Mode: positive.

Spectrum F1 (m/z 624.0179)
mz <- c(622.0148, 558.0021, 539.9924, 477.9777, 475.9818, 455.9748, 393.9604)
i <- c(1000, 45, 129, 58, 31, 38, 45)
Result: Likely inorganic or metal-containing ion. Elutes at 2.9 min.

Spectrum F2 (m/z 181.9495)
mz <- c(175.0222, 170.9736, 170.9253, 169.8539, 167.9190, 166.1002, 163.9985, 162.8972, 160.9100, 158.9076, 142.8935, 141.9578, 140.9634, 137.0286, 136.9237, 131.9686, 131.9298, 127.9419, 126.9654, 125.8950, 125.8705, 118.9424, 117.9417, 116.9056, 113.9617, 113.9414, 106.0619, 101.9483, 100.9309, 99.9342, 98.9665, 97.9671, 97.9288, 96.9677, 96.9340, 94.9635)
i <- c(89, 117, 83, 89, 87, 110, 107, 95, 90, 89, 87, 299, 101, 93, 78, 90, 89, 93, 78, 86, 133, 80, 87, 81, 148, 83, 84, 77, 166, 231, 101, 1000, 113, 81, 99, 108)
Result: Likely inorganic or metal-containing ion. This scan alone may not settle the call. Elutes at 4.7 min.

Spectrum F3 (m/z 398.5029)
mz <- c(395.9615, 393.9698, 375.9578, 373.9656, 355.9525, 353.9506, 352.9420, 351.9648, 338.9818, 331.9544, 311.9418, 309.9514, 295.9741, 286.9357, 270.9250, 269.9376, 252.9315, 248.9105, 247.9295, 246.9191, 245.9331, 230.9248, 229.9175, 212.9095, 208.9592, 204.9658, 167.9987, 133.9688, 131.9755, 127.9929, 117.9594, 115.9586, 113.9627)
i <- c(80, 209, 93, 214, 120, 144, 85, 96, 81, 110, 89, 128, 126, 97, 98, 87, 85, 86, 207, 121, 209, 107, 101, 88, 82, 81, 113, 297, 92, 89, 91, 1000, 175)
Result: Likely inorganic or metal-containing ion. Elutes at 5.4 min.

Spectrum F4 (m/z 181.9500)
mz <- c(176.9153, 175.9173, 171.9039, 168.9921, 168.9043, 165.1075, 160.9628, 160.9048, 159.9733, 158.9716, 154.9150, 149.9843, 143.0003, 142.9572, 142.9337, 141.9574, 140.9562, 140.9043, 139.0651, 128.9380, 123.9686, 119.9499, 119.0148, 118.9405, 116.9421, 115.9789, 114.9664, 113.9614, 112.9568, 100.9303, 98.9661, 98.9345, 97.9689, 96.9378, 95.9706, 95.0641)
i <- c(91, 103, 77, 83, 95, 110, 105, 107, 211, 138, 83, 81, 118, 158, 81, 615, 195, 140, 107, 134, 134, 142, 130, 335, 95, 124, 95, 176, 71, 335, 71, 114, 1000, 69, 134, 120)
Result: Likely inorganic or metal-containing ion. This scan alone may not settle the call. Elutes at 9.1 min.

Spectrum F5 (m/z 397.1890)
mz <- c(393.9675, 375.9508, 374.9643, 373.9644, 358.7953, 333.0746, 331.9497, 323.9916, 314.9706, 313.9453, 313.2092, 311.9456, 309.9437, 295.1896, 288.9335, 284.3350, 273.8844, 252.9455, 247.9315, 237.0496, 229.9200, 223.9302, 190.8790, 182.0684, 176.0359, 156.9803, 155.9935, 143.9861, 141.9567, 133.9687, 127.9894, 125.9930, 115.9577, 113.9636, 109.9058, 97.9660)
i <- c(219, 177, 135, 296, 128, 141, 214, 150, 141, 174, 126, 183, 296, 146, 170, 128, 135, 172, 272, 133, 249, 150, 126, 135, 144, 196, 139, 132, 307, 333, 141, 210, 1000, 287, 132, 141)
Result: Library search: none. Tentative formulas, best first: C17H35O6P2+ (score 0.08, explains 40%). Elutes at 13.3 min.

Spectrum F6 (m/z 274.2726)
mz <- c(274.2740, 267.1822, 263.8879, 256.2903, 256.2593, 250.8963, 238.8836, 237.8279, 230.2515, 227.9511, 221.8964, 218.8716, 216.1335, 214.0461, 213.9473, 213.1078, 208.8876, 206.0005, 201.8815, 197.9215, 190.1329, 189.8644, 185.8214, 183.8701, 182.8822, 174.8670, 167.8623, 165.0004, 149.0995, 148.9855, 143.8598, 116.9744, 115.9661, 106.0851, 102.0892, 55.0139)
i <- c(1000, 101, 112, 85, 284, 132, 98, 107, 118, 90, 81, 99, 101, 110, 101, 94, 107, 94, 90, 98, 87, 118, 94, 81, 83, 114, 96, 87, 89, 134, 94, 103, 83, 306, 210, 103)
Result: Ion formula probably C16H36NO2+. Some main peaks are unassigned, so the spectrum may be mixed. Elutes at 14.0 min.

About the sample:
Instrument: maXis
Method: organic extract, maXis
Run type: blank
Project: Human dataset
